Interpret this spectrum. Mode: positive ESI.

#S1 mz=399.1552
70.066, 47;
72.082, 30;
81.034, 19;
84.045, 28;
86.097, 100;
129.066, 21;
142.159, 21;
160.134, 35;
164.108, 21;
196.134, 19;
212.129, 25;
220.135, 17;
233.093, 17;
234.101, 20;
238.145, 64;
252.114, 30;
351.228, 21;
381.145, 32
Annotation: By mass alone: 164.108 C10H14NO+, 160.134 C8H18NO2+, 129.066 C5H9N2O2+, 86.097 C5H12N+, 84.045 C4H6NO+, 81.034 C5H5O+, 72.082 C4H10N+. Formula: undetermined. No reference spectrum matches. Eluted at 9.0 min.

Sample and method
Source given for the study: cereal vinegar sediment (food)
Acquired on: Q Exactive HF-X
Extract: 80% methanol
Material: cereal vinegar sediment
Method: positive mode, HSS T3, Q Exactive HF-X
Study: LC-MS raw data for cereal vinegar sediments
Keywords: cereal vinegar sediment, LC-MS
